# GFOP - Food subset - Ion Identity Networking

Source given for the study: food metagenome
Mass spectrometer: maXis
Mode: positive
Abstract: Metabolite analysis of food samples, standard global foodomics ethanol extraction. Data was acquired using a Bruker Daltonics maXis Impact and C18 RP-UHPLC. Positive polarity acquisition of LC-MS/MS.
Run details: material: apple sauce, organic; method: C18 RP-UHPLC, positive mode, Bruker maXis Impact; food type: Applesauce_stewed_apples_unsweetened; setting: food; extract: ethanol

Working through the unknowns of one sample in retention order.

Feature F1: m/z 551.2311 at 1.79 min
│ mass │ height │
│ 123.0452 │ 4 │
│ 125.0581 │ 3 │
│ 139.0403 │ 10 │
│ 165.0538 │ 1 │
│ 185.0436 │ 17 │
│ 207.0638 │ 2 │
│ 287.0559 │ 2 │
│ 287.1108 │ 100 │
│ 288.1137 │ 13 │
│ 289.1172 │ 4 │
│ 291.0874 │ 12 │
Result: Best ion formula, uncertain: C22H40NaO14+.

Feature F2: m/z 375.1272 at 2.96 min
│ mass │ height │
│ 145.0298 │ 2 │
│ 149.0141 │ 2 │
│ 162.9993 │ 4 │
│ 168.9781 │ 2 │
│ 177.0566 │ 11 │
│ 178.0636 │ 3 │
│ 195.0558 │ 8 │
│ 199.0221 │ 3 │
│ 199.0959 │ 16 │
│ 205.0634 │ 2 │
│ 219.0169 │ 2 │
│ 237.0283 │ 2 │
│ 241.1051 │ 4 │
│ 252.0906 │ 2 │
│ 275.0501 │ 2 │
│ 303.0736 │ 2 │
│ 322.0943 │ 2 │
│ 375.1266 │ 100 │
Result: Ion C14H24NaO10+, likely [M+Na]+ of C14H24O10; structure open.
Peak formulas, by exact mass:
  m/z 375.1266 C14H24NaO10+ precursor
  m/z 199.0959 C8H16NaO4+
  m/z 199.0221 C6H8NaO6+
  m/z 178.0636 C10H10O3+•
  m/z 177.0566 C10H9O3+
  m/z 145.0298 C9H5O2+

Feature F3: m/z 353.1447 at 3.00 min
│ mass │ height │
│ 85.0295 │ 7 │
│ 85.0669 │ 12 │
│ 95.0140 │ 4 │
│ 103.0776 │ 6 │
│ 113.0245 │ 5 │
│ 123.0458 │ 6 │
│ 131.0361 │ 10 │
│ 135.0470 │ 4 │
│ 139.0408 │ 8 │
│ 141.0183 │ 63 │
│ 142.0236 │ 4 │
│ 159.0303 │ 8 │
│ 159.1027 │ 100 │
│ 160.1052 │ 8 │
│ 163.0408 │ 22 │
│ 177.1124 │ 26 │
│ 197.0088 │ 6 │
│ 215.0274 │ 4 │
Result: Ion C14H25O10+, likely [M+H]+ of C14H24O10; structure open. This ion alone may not settle the call.
Peak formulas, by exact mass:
  m/z 177.1124 C8H17O4+
  m/z 163.0408 C9H7O3+
  m/z 159.1027 C8H15O3+
  m/z 159.0303 C6H7O5+
  m/z 141.0183 C6H5O4+
  m/z 139.0408 C7H7O3+
  m/z 123.0458 C7H7O2+
  m/z 113.0245 C5H5O3+
  m/z 95.0140 C5H3O2+
  m/z 85.0295 C4H5O2+

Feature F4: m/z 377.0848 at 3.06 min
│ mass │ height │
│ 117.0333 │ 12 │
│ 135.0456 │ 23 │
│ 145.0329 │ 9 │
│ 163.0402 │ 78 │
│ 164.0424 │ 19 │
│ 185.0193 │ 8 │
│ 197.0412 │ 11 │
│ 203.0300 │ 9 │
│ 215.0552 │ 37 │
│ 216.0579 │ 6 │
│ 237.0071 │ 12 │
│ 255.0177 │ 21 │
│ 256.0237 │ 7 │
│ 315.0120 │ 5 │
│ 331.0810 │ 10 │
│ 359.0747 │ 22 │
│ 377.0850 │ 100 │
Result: Likely Chlorogenic Acid, O=C(C=Cc1ccc(O)c(O)c1)OC1CC(O)(C(=O)O)CC(O)C1O or a close isomer (C16H18O9, [M+Na]+). A better scan would help confirm this.
Peak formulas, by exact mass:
  m/z 377.0850 C16H18NaO9+ precursor
  m/z 359.0747 C16H16NaO8+
  m/z 331.0810 C15H16NaO7+
  m/z 163.0402 C9H7O3+
  m/z 135.0456 C8H7O2+
  m/z 117.0333 C8H5O+
Candidates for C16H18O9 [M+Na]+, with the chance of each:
  37% Chlorogenic Acid, O=C(C=Cc1ccc(O)c(O)c1)OC1CC(O)(C(=O)O)CC(O)C1O
  13% Cryptochlorogenic acid, O=C(C=Cc1ccc(O)c(O)c1)OC1C(O)CC(O)(C(=O)O)CC1O
  8% 1-Caffeoylquinic acid, O=C(C=Cc1ccc(O)c(O)c1)OC1(C(=O)O)CC(O)C(O)C(O)C1
  4% O=COC1(O)CC(O)C(OC(=O)C=Cc2ccc(O)c(O)c2)C(O)C1
  3% O=C(C=Cc1ccc(O)c(O)c1)OC1CC(O)C(O)CC1(O)C(=O)O
  35% none of these

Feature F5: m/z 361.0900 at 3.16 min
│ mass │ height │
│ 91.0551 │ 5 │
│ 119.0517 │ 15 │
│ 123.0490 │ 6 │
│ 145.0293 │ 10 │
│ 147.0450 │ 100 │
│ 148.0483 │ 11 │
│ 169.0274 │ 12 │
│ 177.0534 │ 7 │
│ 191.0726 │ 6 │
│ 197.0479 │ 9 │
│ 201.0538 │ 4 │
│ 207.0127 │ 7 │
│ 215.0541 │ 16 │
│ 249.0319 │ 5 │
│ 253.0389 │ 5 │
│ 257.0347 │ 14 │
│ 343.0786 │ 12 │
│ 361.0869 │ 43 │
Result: Likely O=C(C=Cc1ccc(O)cc1)OC1CC(O)(C(=O)O)CC(O)C1O or a close isomer (C16H18O8, [M+Na]+).
Peak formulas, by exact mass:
  m/z 215.0541 C7H12NaO6+
  m/z 207.0127 C4H8NaO8+
  m/z 201.0538 C10H10NaO3+
  m/z 177.0534 C8H10NaO3+
  m/z 169.0274 C9H6NaO2+
  m/z 147.0450 C9H7O2+
  m/z 145.0293 C9H5O2+
  m/z 91.0551 C7H7+
Candidates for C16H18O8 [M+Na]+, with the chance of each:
  43% O=C(C=Cc1ccc(O)cc1)OC1CC(O)(C(=O)O)CC(O)C1O
  4% 4-P-Coumaroylquinic acid, O=C(C=Cc1ccc(O)cc1)OC1C(O)CC(O)(C(=O)O)CC1O
  53% none of these

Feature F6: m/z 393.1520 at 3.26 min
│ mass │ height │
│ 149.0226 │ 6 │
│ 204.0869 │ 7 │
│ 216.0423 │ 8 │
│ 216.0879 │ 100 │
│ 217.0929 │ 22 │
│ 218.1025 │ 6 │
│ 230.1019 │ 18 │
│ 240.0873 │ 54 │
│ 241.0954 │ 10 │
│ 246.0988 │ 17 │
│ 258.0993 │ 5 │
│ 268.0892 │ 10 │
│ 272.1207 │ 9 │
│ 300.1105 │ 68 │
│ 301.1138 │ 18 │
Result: [M+H]+ of C16H20N6O6; best candidate, uncertain: COC(=O)NC(C(=O)OC)C(O)Cc1c(C)nc2n(C)c3nc[nH]c3c(=O)n12.
Peak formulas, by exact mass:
  m/z 300.1105 C14H14N5O3+
  m/z 246.0988 C10H16NO6+
  m/z 241.0954 C9H13N4O4+
  m/z 230.1019 C8H14N4O4+•
  m/z 216.0879 C9H14NO5+
  m/z 216.0423 C10H6N3O3+
Candidates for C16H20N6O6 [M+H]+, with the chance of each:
  66% COC(=O)NC(C(=O)OC)C(O)Cc1c(C)nc2n(C)c3nc[nH]c3c(=O)n12
  3% COC(=O)NC(CC(O)c1c(C)nc2n(C)c3nc[nH]c3c(=O)n12)C(=O)OC (in silico)
  31% none of these

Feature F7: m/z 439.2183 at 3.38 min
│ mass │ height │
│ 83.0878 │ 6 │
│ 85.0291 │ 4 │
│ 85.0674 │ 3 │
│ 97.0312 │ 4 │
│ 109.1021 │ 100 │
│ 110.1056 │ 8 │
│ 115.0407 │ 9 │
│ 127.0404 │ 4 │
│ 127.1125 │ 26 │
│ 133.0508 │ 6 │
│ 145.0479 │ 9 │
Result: Ion C19H35O11+, likely [M+H]+ of C19H34O11; structure open.
Peak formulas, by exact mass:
  m/z 133.0508 C5H9O4+
  m/z 127.1125 C8H15O+
  m/z 115.0407 C5H7O3+
  m/z 109.1021 C8H13+
  m/z 85.0291 C4H5O2+

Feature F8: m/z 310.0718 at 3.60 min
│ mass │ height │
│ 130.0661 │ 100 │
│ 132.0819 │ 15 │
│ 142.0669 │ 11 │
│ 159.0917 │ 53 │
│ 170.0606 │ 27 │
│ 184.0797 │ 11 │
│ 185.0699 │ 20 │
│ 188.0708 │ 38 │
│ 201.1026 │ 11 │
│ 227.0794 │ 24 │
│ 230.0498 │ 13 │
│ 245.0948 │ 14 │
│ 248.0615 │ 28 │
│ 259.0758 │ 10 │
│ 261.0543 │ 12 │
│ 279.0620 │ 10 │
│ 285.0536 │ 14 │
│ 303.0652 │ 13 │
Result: Likely calcium adduct ion: CaC11H16N3O5+.

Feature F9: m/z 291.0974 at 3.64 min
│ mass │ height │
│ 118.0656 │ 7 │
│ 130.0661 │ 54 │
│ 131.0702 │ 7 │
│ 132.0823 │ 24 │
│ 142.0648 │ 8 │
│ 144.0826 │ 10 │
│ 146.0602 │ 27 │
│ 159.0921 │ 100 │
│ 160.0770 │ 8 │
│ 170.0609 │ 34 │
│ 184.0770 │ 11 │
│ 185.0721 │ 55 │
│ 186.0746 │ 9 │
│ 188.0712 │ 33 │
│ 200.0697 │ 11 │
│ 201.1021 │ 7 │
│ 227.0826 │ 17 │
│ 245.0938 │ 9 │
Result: [M+H]+ of C14H14N2O5; best candidate, uncertain: Malonyltryptophan, O=C(O)CC(=O)NC(Cc1c[nH]c2ccccc12)C(=O)O.
Peak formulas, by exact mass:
  m/z 245.0938 C13H13N2O3+
  m/z 227.0826 C13H11N2O2+
  m/z 200.0697 C9H12O5+•
  m/z 188.0712 C11H10NO2+
  m/z 185.0721 C11H9N2O+
  m/z 184.0770 C12H10NO+
  m/z 170.0609 C11H8NO+
  m/z 160.0770 C10H10NO+
  m/z 159.0921 C10H11N2+
  m/z 146.0602 C9H8NO+
  m/z 144.0826 C10H10N+
  m/z 132.0823 C9H10N+
  m/z 130.0661 C9H8N+
  m/z 118.0656 C8H8N+
Candidates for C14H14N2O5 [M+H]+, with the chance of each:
  66% Malonyltryptophan, O=C(O)CC(=O)NC(Cc1c[nH]c2ccccc12)C(=O)O
  34% none of these

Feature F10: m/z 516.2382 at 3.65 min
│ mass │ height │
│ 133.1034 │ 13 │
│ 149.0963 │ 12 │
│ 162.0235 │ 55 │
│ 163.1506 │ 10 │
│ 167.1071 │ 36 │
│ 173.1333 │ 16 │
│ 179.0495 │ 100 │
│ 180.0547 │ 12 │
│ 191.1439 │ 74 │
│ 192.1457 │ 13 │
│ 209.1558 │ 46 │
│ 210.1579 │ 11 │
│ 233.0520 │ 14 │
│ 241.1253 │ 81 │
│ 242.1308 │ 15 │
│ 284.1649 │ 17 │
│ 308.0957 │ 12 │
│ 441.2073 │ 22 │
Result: Precursor loses C2H5NO2 to 441.2073. Small ions: 173.1333 C13H17+.

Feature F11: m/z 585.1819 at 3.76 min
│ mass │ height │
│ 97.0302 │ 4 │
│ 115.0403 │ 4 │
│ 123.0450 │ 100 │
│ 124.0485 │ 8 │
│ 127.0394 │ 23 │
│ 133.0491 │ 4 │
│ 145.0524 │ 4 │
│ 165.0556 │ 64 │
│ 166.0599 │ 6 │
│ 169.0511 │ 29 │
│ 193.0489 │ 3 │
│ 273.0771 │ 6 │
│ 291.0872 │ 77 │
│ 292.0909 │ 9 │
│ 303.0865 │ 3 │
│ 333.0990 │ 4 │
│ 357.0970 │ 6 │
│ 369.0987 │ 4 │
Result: [M+H]+ of C26H32O15; a weak lead is 3-hydroxyphloretin 2'-O-xylosylglucoside, O=C(CCc1ccc(O)c(O)c1)c1c(O)cc(O)cc1OC1OC(COC2OCC(O)C(O)C2O)C(O)C(O)C1O or something close to it.
Peak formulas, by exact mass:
  m/z 333.0990 C17H17O7+
  m/z 291.0872 C15H15O6+
  m/z 273.0771 C15H13O5+
  m/z 169.0511 C8H9O4+
  m/z 165.0556 C9H9O3+
  m/z 127.0394 C6H7O3+
  m/z 123.0450 C7H7O2+

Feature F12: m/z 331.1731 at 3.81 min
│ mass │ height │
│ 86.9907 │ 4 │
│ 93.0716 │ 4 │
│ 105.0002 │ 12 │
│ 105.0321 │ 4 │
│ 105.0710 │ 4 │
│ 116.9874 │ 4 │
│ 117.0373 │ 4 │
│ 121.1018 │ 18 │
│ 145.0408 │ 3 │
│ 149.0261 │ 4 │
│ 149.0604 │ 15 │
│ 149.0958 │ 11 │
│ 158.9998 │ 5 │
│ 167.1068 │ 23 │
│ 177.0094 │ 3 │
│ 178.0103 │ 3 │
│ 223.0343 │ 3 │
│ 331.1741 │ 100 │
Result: Small ions: 121.1018 C9H13+, 105.0710 C8H9+.

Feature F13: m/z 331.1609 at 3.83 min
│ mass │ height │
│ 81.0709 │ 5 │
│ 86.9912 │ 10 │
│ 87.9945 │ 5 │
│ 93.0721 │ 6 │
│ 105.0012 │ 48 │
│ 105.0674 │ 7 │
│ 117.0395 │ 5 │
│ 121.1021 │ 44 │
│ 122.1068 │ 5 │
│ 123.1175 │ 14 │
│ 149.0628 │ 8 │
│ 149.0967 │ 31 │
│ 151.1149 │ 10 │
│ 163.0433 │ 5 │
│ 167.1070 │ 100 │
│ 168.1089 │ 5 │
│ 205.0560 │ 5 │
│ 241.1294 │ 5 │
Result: Small ions: 123.1175 C9H15+, 121.1021 C9H13+.

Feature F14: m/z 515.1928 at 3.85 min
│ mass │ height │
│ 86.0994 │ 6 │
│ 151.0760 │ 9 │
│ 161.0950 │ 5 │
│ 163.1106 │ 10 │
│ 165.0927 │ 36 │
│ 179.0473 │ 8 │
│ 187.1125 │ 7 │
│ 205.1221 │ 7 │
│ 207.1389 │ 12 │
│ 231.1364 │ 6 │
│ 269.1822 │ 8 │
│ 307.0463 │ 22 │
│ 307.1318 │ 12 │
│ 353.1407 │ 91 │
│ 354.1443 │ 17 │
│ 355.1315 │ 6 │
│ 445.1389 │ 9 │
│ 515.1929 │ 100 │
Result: Best ion formula, uncertain: C22H36NaO10S+.
Peak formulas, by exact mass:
  m/z 515.1929 C22H36NaO10S+ precursor
  m/z 353.1407 C16H26NaO5S+
  m/z 231.1364 C13H20NaO2+
  m/z 207.1389 C13H19O2+
  m/z 205.1221 C11H18NaO2+
  m/z 187.1125 C13H15O+
  m/z 165.0927 C10H13O2+
  m/z 163.1106 C9H16NaO+
  m/z 161.0950 C9H14NaO+
  m/z 151.0760 C9H11O2+

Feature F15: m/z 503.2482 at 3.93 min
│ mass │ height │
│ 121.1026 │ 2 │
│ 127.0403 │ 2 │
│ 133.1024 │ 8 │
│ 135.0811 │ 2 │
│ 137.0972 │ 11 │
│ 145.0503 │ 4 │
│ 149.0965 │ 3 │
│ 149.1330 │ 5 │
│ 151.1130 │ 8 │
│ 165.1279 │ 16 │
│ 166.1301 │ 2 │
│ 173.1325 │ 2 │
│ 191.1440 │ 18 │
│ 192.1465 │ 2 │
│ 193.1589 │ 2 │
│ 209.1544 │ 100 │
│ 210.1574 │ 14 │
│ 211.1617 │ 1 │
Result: [M+H]+ of C24H38O11; a weak lead is CC1=C(C=CC(C)OC2OC(COC3OCC(O)C(O)C3O)C(O)C(O)C2O)C(C)(C)CC(=O)C1 or something close to it.
Peak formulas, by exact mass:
  m/z 209.1544 C13H21O2+
  m/z 191.1440 C13H19O+
  m/z 165.1279 C11H17O+
  m/z 151.1130 C10H15O+
  m/z 149.1330 C11H17+
  m/z 137.0972 C9H13O+
  m/z 133.1024 C10H13+
Candidates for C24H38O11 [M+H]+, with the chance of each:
  25% CC1=C(C=CC(C)OC2OC(COC3OCC(O)C(O)C3O)C(O)C(O)C2O)C(C)(C)CC(=O)C1
  7% CC1=CC(=O)CC(C)(C)C1C=CC(C)OC1OC(COC2OC(CO)C(O)C2O)C(O)C(O)C1O
  5% CC1=C(C=CC(C)OC2OC(CO)C(O)C(O)C2OC2OCC(O)(CO)C2O)C(C)(C)CC(=O)C1
  3% 3-Oxo-alpha-ionol 9-[apiosyl-(1->6)-glucoside], CC1=CC(=O)CC(C)(C)C1C=CC(C)OC1OC(COC2OCC(O)(CO)C2O)C(O)C(O)C1O
  60% none of these

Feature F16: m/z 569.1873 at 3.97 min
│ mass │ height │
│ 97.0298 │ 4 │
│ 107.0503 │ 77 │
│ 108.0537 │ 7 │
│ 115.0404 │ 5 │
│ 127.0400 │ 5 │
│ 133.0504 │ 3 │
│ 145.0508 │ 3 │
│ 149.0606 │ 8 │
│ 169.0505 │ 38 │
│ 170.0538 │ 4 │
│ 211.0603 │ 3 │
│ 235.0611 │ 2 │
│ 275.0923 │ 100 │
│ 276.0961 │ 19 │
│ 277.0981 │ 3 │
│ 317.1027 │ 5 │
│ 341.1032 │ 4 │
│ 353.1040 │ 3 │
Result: Ion C26H33O14+, likely [M+H]+ of C26H32O14; structure open. Class: Flavonoids.
Peak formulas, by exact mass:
  m/z 275.0923 C15H15O5+
  m/z 169.0505 C8H9O4+
  m/z 149.0606 C9H9O2+
  m/z 127.0400 C6H7O3+
  m/z 115.0404 C5H7O3+
  m/z 107.0503 C7H7O+
Candidates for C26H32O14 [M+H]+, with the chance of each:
  30% O=C(CCc1ccc(O)cc1)c1c(O)cc(O)cc1OC1OC(COC2OCC(O)C(O)C2O)C(O)C(O)C1O
  4% Phloretin xylosyl-galactoside, O=C(CCc1ccc(O)cc1)c1c(O)cc(O)cc1OC1OC(CO)C(O)C(O)C1OC1OC(CO)C(O)C1O
  66% none of these

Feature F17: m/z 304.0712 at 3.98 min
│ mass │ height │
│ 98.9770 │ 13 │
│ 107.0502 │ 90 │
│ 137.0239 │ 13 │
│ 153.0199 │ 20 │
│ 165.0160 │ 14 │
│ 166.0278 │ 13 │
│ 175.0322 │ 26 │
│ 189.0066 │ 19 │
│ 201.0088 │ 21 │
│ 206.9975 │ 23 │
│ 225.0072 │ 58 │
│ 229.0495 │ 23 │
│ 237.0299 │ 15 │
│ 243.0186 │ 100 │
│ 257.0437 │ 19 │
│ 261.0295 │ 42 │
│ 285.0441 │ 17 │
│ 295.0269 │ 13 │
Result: Likely calcium adduct ion: CaC10H18NO7+.

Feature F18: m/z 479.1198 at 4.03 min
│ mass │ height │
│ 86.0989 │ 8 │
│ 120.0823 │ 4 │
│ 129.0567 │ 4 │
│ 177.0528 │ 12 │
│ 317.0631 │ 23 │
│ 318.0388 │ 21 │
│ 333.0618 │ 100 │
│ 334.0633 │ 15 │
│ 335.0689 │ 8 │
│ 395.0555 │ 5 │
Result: The ion is C22H23O12+. A better scan would help confirm this.
Peak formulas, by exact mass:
  m/z 333.0618 C16H13O8+
  m/z 318.0388 C15H10O8+•

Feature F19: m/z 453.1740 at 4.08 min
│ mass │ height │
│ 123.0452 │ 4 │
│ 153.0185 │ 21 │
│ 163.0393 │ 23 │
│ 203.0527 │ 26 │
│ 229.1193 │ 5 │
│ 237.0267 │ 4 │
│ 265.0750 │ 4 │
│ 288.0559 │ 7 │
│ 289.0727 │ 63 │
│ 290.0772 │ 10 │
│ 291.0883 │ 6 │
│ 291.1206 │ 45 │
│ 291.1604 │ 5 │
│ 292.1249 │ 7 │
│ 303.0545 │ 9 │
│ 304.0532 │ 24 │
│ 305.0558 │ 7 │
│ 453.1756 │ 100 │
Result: Small ions: 123.0452 C7H7O2+.

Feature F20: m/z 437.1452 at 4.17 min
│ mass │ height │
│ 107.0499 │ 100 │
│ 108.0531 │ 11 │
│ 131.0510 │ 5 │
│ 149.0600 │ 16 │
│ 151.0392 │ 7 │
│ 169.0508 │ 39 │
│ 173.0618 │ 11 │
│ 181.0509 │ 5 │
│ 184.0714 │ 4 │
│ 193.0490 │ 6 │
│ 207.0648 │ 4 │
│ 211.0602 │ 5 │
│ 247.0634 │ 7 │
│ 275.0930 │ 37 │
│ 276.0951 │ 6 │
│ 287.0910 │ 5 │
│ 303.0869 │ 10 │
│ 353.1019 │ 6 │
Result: Likely Phloridzin, O=C(CCc1ccc(O)cc1)c1c(O)cc(O)cc1OC1OC(CO)C(O)C(O)C1O or a close isomer (C21H24O10, [M+H]+).
Peak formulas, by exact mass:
  m/z 275.0930 C15H15O5+
  m/z 181.0509 C9H9O4+
  m/z 173.0618 C11H9O2+
  m/z 169.0508 C8H9O4+
  m/z 151.0392 C8H7O3+
  m/z 149.0600 C9H9O2+
  m/z 107.0499 C7H7O+
Candidates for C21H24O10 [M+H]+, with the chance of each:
  78% Phloridzin, O=C(CCc1ccc(O)cc1)c1c(O)cc(O)cc1OC1OC(CO)C(O)C(O)C1O
  8% Trilobatin, O=C(CCc1ccc(O)cc1)c1c(O)cc(OC2OC(CO)C(O)C(O)C2O)cc1O
  14% none of these

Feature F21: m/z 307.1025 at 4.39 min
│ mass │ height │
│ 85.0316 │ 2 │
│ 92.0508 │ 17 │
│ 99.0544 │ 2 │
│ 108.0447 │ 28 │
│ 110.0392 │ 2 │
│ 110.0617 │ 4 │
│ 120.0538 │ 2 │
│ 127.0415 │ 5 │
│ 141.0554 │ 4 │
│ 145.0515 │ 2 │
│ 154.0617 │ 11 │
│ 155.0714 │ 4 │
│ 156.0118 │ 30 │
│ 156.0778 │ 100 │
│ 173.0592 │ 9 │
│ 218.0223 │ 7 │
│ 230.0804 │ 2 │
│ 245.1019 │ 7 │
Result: Small ions: 156.0778 C6H10N3O2+, 154.0617 C6H8N3O2+.

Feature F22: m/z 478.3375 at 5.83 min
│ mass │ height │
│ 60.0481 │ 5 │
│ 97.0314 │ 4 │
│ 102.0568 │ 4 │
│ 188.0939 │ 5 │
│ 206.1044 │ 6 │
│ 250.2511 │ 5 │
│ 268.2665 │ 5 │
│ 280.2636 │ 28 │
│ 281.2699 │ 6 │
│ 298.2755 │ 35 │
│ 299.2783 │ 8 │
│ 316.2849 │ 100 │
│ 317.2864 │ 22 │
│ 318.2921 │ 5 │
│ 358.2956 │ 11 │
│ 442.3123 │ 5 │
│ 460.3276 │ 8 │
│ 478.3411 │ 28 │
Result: Precursor loses C6H10O5 to 316.2849, C6H12O6 to 298.2755.

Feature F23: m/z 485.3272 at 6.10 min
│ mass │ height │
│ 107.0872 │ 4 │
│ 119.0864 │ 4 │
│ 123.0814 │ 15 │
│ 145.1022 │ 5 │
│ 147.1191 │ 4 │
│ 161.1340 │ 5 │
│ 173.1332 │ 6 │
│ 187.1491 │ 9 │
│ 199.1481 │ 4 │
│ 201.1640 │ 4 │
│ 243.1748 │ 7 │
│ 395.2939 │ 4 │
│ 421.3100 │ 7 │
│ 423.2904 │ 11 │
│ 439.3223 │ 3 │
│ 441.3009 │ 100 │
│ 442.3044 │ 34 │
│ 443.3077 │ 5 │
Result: Ion C30H45O5+, likely [M+H]+ of C30H44O5; structure open.

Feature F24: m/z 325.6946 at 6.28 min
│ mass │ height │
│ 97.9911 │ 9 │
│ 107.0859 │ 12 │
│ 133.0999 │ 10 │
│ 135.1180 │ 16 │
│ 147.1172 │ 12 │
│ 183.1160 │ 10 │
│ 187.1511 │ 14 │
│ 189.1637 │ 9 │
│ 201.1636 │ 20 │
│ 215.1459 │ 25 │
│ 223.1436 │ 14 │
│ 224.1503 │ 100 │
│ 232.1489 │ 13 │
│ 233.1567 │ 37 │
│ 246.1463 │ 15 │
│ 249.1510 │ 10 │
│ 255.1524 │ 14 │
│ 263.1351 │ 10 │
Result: Small ions: 107.0859 C8H11+.

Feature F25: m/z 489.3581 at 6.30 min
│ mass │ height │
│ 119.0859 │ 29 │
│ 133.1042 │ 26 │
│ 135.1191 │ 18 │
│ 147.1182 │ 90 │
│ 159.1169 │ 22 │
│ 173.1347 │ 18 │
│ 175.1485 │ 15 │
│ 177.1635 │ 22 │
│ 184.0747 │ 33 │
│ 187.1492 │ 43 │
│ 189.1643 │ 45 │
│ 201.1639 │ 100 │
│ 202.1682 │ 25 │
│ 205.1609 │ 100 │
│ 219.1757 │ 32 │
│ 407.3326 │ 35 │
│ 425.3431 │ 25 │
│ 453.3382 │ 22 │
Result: Precursor loses 2 H2O to 453.3382, CH2O2 + H2O to 425.3431. Small ions: 147.1182 C11H15+, 119.0859 C9H11+.
